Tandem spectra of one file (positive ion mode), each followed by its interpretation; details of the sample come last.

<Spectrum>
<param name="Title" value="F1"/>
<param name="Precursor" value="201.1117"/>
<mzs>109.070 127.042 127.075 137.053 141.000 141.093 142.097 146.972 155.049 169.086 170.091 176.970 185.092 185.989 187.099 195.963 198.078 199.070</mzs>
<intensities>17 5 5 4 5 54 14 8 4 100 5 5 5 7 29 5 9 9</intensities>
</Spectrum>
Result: Ion formula C10H17O4+; adduct and structure open. This scan alone may not settle the call. Much of the strong signal is not assigned to this ion. Eluted at 272 s.

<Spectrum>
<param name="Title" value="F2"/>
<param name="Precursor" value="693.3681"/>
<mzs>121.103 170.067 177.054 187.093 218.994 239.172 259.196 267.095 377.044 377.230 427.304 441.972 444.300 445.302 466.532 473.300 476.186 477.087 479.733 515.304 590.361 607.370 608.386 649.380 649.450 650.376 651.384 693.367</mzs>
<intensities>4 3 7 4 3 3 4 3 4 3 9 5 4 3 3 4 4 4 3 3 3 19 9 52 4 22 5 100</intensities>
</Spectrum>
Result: Best ion formula, uncertain: C33H57O15+. This ion alone may not settle the call. Estimated probability 0.59. Eluted at 281 s.
Peak formulas, by exact mass: 177.054 C10H9O3+; 377.230 C22H33O5+; 427.304 C24H43O6+; 515.304 C23H47O12+ loss of C10H10O3; 607.370 C30H55O12+ loss of C3H2O3; 649.380 C32H57O13+ loss of CO2; 693.367 precursor

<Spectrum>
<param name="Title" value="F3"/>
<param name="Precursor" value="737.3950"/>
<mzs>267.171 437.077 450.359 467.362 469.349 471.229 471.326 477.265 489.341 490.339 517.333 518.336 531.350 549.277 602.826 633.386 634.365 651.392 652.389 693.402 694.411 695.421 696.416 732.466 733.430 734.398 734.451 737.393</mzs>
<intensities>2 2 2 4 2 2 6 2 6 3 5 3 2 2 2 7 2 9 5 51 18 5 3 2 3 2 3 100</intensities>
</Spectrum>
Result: Best ion formula, uncertain: C43H53N4O7+. This scan alone may not settle the call. Estimated probability 0.81. Eluted at 284 s.
Peak formulas, by exact mass: 437.077 C25H13N2O6+; 490.339 C31H44N3O2+; 634.365 C40H48N3O4+ loss of C3H5NO3; 651.392 C40H51N4O4+ loss of C3H2O3; 693.402 C42H53N4O5+ loss of CO2; 737.393 precursor

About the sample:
Organism or sample type: Citrus sinensis
Instrument: maXis 4G
Study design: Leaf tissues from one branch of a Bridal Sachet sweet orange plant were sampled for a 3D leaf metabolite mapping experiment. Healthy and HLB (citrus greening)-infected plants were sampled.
Material: leaf
Extract: ethanol (100%)
Title: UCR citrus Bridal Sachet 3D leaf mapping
